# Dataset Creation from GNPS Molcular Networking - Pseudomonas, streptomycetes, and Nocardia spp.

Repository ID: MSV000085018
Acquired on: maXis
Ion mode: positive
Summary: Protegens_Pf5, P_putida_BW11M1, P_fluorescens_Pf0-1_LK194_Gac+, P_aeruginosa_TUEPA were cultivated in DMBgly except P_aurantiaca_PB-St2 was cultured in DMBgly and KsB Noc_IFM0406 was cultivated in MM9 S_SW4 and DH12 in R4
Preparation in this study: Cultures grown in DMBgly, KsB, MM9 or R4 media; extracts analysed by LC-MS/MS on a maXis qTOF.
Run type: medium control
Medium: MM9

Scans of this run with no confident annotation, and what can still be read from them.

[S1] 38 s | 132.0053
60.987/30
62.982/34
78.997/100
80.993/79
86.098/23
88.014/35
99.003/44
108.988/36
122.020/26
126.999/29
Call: Neutral losses: CO2 to 88.014.

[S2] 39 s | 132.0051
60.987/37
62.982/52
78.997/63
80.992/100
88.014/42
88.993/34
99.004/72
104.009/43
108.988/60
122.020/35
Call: Likely metal adduct ion. (p = 0.74)

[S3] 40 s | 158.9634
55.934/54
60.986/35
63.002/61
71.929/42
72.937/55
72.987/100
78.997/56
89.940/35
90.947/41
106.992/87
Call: Likely inorganic or metal-containing ion. (p = 0.80)

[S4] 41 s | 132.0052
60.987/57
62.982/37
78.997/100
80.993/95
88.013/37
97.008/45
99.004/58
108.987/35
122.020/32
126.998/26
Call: Likely metal adduct ion. (p = 0.74)

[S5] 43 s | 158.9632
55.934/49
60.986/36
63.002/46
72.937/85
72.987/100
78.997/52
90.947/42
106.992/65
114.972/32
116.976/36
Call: Likely inorganic or metal-containing ion. (p = 0.80)

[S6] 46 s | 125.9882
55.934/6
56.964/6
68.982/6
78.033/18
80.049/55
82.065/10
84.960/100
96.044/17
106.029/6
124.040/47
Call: Not annotated.

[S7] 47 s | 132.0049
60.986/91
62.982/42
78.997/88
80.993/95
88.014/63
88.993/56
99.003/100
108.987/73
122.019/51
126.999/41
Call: Likely metal adduct ion. (p = 0.74)

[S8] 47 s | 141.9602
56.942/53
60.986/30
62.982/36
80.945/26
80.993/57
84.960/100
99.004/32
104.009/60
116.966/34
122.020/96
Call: Unassigned.

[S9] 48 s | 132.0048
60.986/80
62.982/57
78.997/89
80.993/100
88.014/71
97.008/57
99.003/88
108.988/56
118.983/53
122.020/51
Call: Likely metal adduct ion. (p = 0.74)

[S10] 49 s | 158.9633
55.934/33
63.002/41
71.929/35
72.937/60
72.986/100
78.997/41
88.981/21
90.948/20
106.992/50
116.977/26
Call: Likely inorganic or metal-containing ion. (p = 0.80)

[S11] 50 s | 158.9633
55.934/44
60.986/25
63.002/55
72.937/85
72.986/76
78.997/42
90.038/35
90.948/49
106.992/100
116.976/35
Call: Likely inorganic or metal-containing ion. (p = 0.80)

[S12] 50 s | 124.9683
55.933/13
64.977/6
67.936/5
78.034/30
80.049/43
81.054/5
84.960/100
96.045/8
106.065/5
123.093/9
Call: Not annotated.

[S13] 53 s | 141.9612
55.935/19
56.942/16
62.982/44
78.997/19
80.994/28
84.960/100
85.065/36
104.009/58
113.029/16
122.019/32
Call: Unknown.

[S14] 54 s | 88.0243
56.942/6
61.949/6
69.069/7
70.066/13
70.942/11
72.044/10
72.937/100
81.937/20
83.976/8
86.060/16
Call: No annotation.

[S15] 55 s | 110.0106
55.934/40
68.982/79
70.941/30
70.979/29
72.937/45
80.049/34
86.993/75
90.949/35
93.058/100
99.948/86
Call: No annotation.

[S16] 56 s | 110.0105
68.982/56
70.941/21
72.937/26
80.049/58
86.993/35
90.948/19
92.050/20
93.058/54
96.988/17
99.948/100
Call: No confident match or formula.

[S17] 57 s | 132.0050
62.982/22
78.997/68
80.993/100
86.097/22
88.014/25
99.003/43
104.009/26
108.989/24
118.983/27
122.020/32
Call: Likely metal adduct ion. This scan alone may not settle the call. (p = 0.68)

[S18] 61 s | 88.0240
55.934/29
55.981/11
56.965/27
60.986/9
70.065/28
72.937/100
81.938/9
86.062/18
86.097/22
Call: Unassigned.

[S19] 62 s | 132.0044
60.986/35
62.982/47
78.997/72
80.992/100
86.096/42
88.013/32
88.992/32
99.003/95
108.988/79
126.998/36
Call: Likely metal adduct ion. (p = 0.74)

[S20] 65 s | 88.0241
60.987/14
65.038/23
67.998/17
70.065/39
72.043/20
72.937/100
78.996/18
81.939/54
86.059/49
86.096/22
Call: Unassigned.

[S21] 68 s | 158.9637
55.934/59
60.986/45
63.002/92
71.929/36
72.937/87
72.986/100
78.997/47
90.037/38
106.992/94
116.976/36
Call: Likely inorganic or metal-containing ion. (p = 0.80)

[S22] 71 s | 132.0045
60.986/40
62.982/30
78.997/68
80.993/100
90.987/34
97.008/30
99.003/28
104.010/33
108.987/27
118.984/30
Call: Likely metal adduct ion. (p = 0.74)

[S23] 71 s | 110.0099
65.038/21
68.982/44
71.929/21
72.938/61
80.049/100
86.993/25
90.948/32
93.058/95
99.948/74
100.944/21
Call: Unassigned.

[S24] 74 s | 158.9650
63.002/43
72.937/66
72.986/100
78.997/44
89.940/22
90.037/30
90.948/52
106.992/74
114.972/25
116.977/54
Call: Likely inorganic or metal-containing ion. (p = 0.80)

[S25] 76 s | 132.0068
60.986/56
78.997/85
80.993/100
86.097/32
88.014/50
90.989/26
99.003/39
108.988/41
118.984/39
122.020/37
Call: No annotation.

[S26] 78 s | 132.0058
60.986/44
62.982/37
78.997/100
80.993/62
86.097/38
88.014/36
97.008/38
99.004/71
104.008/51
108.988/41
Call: Neutral losses: CO2 to 88.014.

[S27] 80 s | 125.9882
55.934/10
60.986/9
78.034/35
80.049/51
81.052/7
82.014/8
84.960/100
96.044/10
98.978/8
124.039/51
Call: No annotation.

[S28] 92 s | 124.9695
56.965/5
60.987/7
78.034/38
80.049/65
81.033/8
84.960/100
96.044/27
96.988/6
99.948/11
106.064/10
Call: No confident match or formula.

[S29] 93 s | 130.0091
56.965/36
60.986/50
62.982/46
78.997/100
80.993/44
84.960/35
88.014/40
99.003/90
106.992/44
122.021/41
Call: No annotation.

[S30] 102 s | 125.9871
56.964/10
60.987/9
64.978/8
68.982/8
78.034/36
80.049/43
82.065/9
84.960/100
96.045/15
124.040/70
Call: Unassigned.

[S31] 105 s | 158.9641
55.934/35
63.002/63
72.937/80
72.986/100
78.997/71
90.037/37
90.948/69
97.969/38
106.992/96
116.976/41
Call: Likely inorganic or metal-containing ion. (p = 0.80)

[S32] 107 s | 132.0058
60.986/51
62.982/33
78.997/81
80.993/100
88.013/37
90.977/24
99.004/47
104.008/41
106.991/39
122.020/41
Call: No confident match or formula.

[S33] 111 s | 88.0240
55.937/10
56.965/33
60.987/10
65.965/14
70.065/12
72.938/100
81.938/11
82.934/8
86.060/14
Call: Not annotated.

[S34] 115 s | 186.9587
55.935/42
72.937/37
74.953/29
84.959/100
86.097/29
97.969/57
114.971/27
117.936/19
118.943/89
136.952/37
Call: Likely inorganic or metal-containing ion. (p = 0.80)
